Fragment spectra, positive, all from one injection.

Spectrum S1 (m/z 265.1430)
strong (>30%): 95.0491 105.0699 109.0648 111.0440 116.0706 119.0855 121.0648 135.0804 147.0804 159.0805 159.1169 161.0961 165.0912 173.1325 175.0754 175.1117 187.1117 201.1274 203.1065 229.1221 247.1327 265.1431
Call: Neutral losses: H2O to 247.1327, 2 H2O to 229.1221, CH2O2 + H2O to 201.1274, C6H10O4 to 119.0855. Small ions: 173.1325 C13H17+, 165.0912 C10H13O2+, 159.1169 C12H15+, 135.0804 C9H11O+, 121.0648 C8H9O+, 119.0855 C9H11+, 116.0706 C5H10NO2+, 111.0440 C6H7O2+, 109.0648 C7H9O+, 105.0699 C8H9+, 95.0491 C6H7O+. RT 2.4 min.

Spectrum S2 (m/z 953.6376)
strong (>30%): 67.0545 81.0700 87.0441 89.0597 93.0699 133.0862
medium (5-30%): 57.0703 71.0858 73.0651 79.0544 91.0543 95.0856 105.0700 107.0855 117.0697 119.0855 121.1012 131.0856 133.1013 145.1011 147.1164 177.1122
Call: Small ions: 147.1164 C11H15+, 145.1011 C11H13+, 131.0856 C10H11+, 121.1012 C9H13+, 119.0855 C9H11+, 117.0697 C9H9+, 107.0855 C8H11+, 105.0700 C8H9+, 95.0856 C7H11+, 93.0699 C7H9+, 91.0543 C7H7+, 89.0597 C4H9O2+, 87.0441 C4H7O2+, 81.0700 C6H9+, 79.0544 C6H7+, 73.0651 C4H9O+, 71.0858 C5H11+, 67.0545 C5H7+, 57.0703 C4H9+. RT 8.1 min.

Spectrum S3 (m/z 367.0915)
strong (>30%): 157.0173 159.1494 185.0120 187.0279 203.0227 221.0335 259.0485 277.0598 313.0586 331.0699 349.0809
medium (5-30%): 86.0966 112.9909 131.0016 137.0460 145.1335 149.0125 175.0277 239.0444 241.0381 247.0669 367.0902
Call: Neutral losses: H2O to 349.0809, 2 H2O to 331.0699, C6H10O4 to 221.0335, C6H12O6 to 187.0279. Small ions: 159.1494 C8H19N2O+, 145.1335 C7H17N2O+, 137.0460 C5H5N4O+, 86.0966 C5H12N+. Tentative formulas, best first: C11H19N4O8S+ 0.24. RT 0.4 min.

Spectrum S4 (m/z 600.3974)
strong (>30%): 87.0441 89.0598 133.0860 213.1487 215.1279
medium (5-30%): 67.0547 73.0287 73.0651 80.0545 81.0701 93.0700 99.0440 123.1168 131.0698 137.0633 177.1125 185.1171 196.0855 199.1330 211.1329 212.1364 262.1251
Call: Best ion formula, uncertain: C28H58NO12+. The call may need more than this one scan. RT 4.5 min.
Peak assignments: m/z 67.0547 C5H7+; m/z 73.0287 C3H5O2+; m/z 73.0651 C4H9O+; m/z 81.0701 C6H9+; m/z 87.0441 C4H7O2+; m/z 89.0598 C4H9O2+; m/z 93.0700 C7H9+; m/z 99.0440 C5H7O2+; m/z 123.1168 C9H15+; m/z 131.0698 C6H11O3+; m/z 177.1125 C8H17O4+; m/z 185.1171 C10H17O3+; m/z 199.1330 C11H19O3+; m/z 211.1329 C12H19O3+; m/z 213.1487 C12H21O3+; m/z 215.1279 C11H19O4+

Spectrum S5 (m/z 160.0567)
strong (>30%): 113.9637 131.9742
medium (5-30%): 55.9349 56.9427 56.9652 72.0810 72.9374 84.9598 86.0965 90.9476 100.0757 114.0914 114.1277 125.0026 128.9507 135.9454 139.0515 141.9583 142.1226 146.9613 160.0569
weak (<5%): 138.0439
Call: No confident match or formula. RT 1.9 min.

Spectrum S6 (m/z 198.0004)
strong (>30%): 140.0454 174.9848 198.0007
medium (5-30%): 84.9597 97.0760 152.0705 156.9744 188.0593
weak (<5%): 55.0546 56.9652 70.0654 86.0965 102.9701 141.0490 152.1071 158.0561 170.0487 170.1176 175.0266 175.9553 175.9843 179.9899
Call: Likely calcium adduct ion: CaC5H8N3OS+. RT 0.8 min.

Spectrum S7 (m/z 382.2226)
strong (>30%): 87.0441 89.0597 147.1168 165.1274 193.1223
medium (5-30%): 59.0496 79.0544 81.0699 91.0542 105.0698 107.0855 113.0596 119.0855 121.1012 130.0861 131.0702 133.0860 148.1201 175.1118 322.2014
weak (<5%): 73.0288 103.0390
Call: C20H32NO6+; most likely C20H31NO6 as [M+H]+. No structure assigned. RT 2.9 min.
Peak assignments: m/z 59.0496 C3H7O+; m/z 73.0288 C3H5O2+; m/z 79.0544 C6H7+; m/z 81.0699 C6H9+; m/z 87.0441 C4H7O2+; m/z 89.0597 C4H9O2+; m/z 91.0542 C7H7+; m/z 103.0390 C4H7O3+; m/z 105.0698 C8H9+; m/z 107.0855 C8H11+; m/z 113.0596 C6H9O2+; m/z 119.0855 C9H11+; m/z 121.1012 C9H13+; m/z 130.0861 C6H12NO2+; m/z 131.0702 C6H11O3+; m/z 147.1168 C11H15+; m/z 165.1274 C11H17O+; m/z 175.1118 C12H15O+; m/z 193.1223 C12H17O2+; m/z 322.2014 C18H28NO4+ (C2H4O2 lost)

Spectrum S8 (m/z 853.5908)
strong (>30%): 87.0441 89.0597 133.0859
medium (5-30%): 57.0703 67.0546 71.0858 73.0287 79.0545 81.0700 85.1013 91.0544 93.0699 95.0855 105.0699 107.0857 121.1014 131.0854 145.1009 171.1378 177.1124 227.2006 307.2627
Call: Small ions: 171.1378 C10H19O2+, 145.1009 C11H13+, 131.0854 C10H11+, 121.1014 C9H13+, 107.0857 C8H11+, 105.0699 C8H9+, 95.0855 C7H11+, 93.0699 C7H9+, 91.0544 C7H7+, 89.0597 C4H9O2+, 87.0441 C4H7O2+, 85.1013 C6H13+, 81.0700 C6H9+, 79.0545 C6H7+, 73.0287 C3H5O2+, 71.0858 C5H11+, 67.0546 C5H7+, 57.0703 C4H9+. RT 7.5 min.

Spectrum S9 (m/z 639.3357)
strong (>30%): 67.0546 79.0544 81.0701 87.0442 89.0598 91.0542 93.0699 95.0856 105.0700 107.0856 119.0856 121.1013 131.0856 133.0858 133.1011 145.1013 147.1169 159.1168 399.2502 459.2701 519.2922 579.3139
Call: Neutral losses: C2H4O2 to 579.3139. Small ions: 159.1168 C12H15+, 147.1169 C11H15+, 145.1013 C11H13+, 131.0856 C10H11+, 121.1013 C9H13+, 119.0856 C9H11+, 107.0856 C8H11+, 105.0700 C8H9+, 95.0856 C7H11+, 93.0699 C7H9+, 91.0542 C7H7+, 89.0598 C4H9O2+, 87.0442 C4H7O2+, 81.0701 C6H9+, 79.0544 C6H7+, 67.0546 C5H7+. Tentative formulas, best first: C31H52NaO12+ 0.14. RT 6.8 min.

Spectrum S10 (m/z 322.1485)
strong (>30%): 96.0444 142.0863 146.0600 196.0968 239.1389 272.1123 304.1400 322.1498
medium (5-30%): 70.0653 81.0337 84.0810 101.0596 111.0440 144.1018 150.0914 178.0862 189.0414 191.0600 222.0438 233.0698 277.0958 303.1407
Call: C13H24NO8+; most likely C13H23NO8 as [M+H]+. No structure assigned. This scan alone may not settle the call. RT 0.5 min.
Peak assignments: m/z 70.0653 C4H8N+; m/z 81.0337 C5H5O+; m/z 84.0810 C5H10N+; m/z 96.0444 C5H6NO+; m/z 101.0596 C5H9O2+; m/z 111.0440 C6H7O2+; m/z 142.0863 C7H12NO2+; m/z 144.1018 C7H14NO2+; m/z 146.0600 C9H8NO+; m/z 150.0914 C9H12NO+; m/z 178.0862 C10H12NO2+; m/z 189.0414 C10H7NO3+•; m/z 196.0968 C10H14NO3+; m/z 272.1123 C12H18NO6+ (CH6O2 lost); m/z 304.1400 C13H22NO7+ (H2O lost); m/z 322.1498 C13H24NO8+ precursor

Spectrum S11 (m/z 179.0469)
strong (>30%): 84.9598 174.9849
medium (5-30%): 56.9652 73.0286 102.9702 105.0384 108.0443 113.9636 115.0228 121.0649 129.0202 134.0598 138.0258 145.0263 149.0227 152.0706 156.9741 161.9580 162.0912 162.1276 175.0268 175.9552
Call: Small ions: 108.0443 C6H6NO+, 73.0286 C3H5O2+. RT 0.7 min.

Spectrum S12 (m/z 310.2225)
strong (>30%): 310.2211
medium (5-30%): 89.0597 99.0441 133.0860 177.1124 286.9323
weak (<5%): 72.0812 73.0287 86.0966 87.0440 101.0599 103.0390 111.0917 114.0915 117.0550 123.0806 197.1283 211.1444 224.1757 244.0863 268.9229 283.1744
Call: Best ion formula, uncertain: C14H32NO6+. This scan alone may not settle the call. RT 2.2 min.
Peak assignments: m/z 72.0812 C4H10N+; m/z 73.0287 C3H5O2+; m/z 86.0966 C5H12N+; m/z 87.0440 C4H7O2+; m/z 89.0597 C4H9O2+; m/z 99.0441 C5H7O2+; m/z 101.0599 C5H9O2+; m/z 103.0390 C4H7O3+; m/z 114.0915 C6H12NO+; m/z 117.0550 C5H9O3+; m/z 123.0806 C8H11O+; m/z 177.1124 C8H17O4+; m/z 310.2211 C14H32NO6+ precursor

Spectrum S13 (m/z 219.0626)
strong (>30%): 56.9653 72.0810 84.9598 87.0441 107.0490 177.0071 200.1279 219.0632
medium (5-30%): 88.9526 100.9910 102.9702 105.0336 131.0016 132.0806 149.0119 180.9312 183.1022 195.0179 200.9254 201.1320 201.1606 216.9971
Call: Small ions: 107.0490 C7H7O+, 87.0441 C4H7O2+, 72.0810 C4H10N+. RT 1.4 min.

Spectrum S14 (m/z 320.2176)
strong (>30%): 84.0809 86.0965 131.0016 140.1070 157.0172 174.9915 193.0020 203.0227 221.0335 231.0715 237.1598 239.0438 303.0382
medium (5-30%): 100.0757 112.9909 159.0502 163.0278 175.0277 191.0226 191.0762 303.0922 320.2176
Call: Best ion formula, uncertain: C14H30N3O5+. This scan alone may not settle the call. Some main peaks are unassigned, so the spectrum may be mixed. RT 0.4 min.

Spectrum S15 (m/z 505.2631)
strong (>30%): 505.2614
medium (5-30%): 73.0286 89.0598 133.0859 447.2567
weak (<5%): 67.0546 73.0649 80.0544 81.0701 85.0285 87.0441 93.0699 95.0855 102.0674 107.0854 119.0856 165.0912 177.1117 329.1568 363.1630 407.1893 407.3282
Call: Small ions: 165.0912 C10H13O2+, 119.0856 C9H11+, 107.0854 C8H11+, 95.0855 C7H11+, 93.0699 C7H9+, 89.0598 C4H9O2+, 87.0441 C4H7O2+, 85.0285 C4H5O2+, 81.0701 C6H9+, 73.0649 C4H9O+, 73.0286 C3H5O2+, 67.0546 C5H7+. Tentative formulas, best first: C22H42NaO11+ 0.09. RT 4.5 min.

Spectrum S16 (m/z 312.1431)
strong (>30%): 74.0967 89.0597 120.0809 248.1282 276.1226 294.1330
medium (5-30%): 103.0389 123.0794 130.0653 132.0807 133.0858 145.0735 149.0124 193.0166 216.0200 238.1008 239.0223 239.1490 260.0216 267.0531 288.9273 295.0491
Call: Best ion formula, uncertain: C15H22NO6+. RT 0.8 min.
Peak assignments: m/z 74.0967 C4H12N+; m/z 89.0597 C4H9O2+; m/z 103.0389 C4H7O3+; m/z 120.0809 C8H10N+; m/z 130.0653 C9H8N+; m/z 132.0807 C9H10N+; m/z 248.1282 C14H18NO3+ (CH2O2 + H2O lost); m/z 276.1226 C15H18NO4+ (2 H2O lost); m/z 294.1330 C15H20NO5+ (H2O lost)

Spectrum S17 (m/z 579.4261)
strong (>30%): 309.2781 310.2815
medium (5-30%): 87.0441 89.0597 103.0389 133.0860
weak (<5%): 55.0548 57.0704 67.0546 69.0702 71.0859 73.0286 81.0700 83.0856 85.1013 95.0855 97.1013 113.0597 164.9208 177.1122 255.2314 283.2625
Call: Small ions: 103.0389 C4H7O3+, 89.0597 C4H9O2+, 87.0441 C4H7O2+. RT 8.1 min.

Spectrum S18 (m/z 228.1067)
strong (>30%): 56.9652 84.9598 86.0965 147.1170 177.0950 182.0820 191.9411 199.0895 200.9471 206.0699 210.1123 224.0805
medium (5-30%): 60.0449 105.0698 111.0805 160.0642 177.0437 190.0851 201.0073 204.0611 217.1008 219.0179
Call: Small ions: 147.1170 C11H15+, 111.0805 C7H11O+, 105.0698 C8H9+, 86.0965 C5H12N+, 60.0449 C2H6NO+. RT 2.2 min.

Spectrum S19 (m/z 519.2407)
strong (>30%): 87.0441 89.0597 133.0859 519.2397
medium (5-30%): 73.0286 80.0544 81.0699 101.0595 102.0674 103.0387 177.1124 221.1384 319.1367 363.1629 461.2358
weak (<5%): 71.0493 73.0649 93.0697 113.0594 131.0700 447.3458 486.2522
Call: Tentative formulas, best first: C28H39O7S+ 0.67; C22H40NaO12+ 0.26. Under C28H39O7S+: fragments: 461.2358 C26H37O5S+, 363.1629 C20H27O4S+, 319.1367 C18H23O3S+, 131.0700 C6H11O3+, 113.0594 C6H9O2+, 103.0387 C4H7O3+, 101.0595 C5H9O2+, 93.0697 C7H9+, 87.0441 C4H7O2+, 81.0699 C6H9+, 73.0649 C4H9O+, 73.0286 C3H5O2+, 71.0493 C4H7O+. RT 3.7 min.

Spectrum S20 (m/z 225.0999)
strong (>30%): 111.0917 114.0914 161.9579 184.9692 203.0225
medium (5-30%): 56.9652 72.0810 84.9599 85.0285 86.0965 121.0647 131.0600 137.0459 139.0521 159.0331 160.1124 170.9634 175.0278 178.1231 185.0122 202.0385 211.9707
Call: Composition C12H14N2NaO+; not identified further. Another ion of the same compound would help confirm this. RT 0.7 min.

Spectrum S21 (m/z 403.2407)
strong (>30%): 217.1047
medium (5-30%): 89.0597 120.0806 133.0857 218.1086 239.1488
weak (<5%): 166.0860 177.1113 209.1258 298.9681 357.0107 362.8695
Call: Small ions: 120.0806 C8H10N+, 89.0597 C4H9O2+. RT 0.6 min.

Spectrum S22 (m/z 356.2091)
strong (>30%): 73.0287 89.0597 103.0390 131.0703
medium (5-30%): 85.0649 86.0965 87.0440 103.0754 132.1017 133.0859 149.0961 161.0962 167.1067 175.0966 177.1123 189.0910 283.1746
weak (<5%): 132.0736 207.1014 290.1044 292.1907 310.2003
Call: Small ions: 149.0961 C10H13O+, 132.1017 C6H14NO2+, 131.0703 C6H11O3+, 103.0754 C5H11O2+, 103.0390 C4H7O3+, 89.0597 C4H9O2+, 87.0440 C4H7O2+, 86.0965 C5H12N+, 85.0649 C5H9O+, 73.0287 C3H5O2+. RT 2.9 min.

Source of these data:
Sample origin: Homo sapiens
Acquired on: Q Exactive
Study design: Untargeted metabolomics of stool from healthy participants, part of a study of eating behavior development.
Method: C18 RP-UHPLC, Q Exactive, positive mode
Extract: ethanol-water (9:1)
Clinical group: healthy
Material: stool
Title: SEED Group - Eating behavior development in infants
Keywords: Metabolomics
Repository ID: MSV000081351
